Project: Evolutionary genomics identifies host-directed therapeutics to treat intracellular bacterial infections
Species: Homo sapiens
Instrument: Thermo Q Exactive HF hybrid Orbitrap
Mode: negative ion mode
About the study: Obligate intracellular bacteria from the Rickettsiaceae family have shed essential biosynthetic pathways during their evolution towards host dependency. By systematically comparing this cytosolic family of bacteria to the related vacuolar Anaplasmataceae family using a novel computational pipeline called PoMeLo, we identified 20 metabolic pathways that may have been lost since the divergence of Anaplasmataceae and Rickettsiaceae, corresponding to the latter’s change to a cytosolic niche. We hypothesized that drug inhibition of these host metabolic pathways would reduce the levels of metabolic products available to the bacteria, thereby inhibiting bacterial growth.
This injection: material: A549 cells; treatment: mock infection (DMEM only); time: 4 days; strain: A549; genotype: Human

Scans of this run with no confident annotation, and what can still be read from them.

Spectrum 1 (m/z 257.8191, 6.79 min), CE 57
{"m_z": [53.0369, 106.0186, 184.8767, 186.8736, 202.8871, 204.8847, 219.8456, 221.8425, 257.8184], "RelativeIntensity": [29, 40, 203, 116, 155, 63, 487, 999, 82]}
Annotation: Reads as inorganic or metal-containing ion. (p = 0.80)

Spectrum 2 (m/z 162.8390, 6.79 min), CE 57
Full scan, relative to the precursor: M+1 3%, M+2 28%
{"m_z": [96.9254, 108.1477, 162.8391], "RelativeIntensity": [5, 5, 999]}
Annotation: Reads as inorganic or metal-containing ion. This scan alone may not settle the call. (p = 0.78)

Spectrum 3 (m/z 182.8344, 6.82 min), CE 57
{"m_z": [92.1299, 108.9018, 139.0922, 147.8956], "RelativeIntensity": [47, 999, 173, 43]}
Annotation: Reads as inorganic or metal-containing ion. (p = 0.65)

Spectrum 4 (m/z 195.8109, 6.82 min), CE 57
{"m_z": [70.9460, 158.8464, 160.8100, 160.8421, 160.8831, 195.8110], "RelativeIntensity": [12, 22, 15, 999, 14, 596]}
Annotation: Reads as inorganic or metal-containing ion. (p = 0.80)

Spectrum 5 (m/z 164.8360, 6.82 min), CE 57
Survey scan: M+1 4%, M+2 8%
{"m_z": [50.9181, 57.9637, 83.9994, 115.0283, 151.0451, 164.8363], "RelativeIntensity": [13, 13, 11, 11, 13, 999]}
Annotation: Reads as inorganic or metal-containing ion. This scan alone may not settle the call. (p = 0.78)

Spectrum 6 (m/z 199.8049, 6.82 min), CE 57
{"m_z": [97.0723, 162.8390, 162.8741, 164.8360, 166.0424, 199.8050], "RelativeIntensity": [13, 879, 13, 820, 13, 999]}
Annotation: Reads as inorganic or metal-containing ion. This scan alone may not settle the call. (p = 0.78)

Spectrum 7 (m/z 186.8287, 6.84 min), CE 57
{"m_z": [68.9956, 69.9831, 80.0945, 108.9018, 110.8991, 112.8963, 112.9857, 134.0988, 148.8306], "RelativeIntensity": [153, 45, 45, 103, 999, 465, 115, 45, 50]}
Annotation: Reads as inorganic or metal-containing ion. (p = 0.80)

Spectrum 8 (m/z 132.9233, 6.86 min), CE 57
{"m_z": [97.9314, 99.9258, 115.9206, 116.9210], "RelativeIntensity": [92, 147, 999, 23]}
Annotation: Reads as inorganic or metal-containing ion. This scan alone may not settle the call. (p = 0.78)

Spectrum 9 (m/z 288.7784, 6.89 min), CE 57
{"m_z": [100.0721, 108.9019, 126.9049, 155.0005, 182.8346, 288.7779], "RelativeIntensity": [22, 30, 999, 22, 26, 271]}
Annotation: Reads as inorganic or metal-containing ion. (p = 0.65)

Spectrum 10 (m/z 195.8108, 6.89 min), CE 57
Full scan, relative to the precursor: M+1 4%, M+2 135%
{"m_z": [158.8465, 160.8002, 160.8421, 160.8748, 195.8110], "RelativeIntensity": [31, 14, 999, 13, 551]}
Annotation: Reads as inorganic or metal-containing ion. This scan alone may not settle the call. (p = 0.78)

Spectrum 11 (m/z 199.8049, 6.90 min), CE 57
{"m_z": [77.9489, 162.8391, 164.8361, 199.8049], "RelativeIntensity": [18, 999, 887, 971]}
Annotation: Reads as inorganic or metal-containing ion. This scan alone may not settle the call. (p = 0.78)

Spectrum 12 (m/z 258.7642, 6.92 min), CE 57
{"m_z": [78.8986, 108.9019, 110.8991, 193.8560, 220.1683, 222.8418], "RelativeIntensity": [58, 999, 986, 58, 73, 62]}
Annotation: Reads as inorganic or metal-containing ion. (p = 0.80)

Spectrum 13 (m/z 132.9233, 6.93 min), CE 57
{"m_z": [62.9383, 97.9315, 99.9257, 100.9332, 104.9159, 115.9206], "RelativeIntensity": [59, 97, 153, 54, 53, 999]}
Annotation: Reads as inorganic or metal-containing ion. (p = 0.80) The spectrum may be mixed.

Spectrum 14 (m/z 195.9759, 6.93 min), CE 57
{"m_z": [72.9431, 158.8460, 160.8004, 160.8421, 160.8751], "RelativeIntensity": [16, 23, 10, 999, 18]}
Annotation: Reads as inorganic or metal-containing ion. (p = 0.80) The spectrum may be mixed.

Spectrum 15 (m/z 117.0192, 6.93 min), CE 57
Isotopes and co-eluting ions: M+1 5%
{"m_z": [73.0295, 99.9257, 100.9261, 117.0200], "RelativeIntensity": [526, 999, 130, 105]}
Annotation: [M-H]- of C4H6O4, probably Succinic acid, O=C(O)CCC(=O)O.

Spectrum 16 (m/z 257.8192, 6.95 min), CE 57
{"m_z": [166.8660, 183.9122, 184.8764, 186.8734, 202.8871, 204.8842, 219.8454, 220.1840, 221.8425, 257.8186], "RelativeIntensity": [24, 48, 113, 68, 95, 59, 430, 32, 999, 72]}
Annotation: Reads as inorganic or metal-containing ion. (p = 0.80)

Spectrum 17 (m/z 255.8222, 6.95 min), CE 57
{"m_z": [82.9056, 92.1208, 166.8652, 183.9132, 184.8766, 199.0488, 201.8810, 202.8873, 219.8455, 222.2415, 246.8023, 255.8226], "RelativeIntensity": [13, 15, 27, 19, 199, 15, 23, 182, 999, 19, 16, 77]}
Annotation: Reads as inorganic or metal-containing ion. (p = 0.80)

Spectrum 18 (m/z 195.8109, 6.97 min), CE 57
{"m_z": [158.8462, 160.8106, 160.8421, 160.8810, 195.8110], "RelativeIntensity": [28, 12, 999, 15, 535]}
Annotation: Reads as inorganic or metal-containing ion. (p = 0.80)

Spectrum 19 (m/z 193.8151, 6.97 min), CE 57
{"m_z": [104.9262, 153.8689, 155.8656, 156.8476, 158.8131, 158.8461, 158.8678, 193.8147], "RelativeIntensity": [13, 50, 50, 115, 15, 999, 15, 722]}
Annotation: Reads as inorganic or metal-containing ion. (p = 0.80)

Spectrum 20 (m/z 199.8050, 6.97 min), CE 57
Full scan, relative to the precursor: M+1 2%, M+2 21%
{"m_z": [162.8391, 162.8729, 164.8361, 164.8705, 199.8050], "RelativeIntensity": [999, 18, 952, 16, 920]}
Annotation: Reads as inorganic or metal-containing ion. This scan alone may not settle the call. (p = 0.78)

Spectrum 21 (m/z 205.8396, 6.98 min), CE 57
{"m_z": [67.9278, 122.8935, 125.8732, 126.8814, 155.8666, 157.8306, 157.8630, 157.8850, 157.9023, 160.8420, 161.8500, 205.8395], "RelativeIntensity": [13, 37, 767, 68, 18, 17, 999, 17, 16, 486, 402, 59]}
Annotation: Reads as inorganic or metal-containing ion. (p = 0.80)

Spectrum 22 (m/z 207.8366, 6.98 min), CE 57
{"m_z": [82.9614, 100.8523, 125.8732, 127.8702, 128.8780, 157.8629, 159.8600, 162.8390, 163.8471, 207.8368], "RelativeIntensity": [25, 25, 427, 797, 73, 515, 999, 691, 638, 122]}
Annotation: Reads as inorganic or metal-containing ion. (p = 0.80)

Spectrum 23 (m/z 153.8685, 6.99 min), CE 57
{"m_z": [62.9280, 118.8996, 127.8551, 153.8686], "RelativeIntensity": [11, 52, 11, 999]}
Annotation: Reads as inorganic or metal-containing ion. This scan alone may not settle the call. (p = 0.78)

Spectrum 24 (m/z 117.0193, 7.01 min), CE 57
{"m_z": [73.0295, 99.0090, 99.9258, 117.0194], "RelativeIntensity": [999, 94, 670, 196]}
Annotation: [M-H]- of C4H6O4, probably Succinic acid, O=C(O)CCC(=O)O. (p = 0.75).
Structure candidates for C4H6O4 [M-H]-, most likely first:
Succinic acid, O=C(O)CCC(=O)O 75%
not listed 25%
Fragment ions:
117.0194 precursor
99.0090 C4H3O3- loss of H2O
73.0295 C3H5O2- loss of CO2

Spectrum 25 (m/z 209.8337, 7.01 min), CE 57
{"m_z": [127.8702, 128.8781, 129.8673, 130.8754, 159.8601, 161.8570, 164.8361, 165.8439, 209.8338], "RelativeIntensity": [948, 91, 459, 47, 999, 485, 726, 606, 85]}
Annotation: Reads as inorganic or metal-containing ion. (p = 0.80)
